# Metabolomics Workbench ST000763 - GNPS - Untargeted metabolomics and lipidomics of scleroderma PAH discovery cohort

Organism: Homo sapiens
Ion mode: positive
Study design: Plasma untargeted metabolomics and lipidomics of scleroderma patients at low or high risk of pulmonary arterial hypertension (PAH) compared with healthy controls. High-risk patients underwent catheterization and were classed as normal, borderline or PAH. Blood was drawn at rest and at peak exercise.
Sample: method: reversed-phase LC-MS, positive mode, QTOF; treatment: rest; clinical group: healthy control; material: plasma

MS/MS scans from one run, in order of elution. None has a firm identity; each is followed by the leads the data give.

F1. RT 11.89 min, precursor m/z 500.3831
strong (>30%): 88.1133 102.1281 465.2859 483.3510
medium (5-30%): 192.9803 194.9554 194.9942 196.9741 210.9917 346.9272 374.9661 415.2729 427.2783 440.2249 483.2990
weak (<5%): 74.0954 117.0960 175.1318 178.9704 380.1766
By mass alone: 102.1281 C6H16N+, 88.1133 C5H14N+.

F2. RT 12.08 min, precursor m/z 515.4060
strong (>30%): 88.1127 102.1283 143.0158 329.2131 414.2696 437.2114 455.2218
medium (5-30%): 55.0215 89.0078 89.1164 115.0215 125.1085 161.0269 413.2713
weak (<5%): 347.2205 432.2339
By mass alone: 125.1085 C7H13N2+, 102.1283 C6H16N+, 88.1127 C5H14N+.

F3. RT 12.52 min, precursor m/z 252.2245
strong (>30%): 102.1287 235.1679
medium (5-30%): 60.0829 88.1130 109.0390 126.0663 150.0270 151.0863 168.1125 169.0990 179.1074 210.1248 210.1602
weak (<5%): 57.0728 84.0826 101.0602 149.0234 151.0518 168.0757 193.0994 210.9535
Not annotated.

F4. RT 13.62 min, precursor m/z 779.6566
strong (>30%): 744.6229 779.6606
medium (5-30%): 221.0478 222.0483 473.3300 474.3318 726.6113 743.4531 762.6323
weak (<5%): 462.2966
Neutral losses: NH3 to 762.6323, H2O + NH3 to 744.6229.

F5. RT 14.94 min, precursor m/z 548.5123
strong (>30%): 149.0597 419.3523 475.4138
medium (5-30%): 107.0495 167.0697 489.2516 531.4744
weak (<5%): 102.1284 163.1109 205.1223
Tentative formulas, best first: C34H66N3O2+ (score 0.08, explains 84%).

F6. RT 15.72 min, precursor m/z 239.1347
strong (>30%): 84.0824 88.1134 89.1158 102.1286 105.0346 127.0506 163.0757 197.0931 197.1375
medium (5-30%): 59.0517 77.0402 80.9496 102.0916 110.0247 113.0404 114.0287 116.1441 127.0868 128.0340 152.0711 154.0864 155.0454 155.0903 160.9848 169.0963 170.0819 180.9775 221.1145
No annotation.

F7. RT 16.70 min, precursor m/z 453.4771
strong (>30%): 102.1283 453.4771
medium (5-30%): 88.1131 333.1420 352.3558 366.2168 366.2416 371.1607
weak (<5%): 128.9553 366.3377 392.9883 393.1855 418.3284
By mass alone: 102.1283 C6H16N+, 88.1131 C5H14N+. Tentative formulas, best first: C29H61N2O+ (score 0.25, explains 35%).
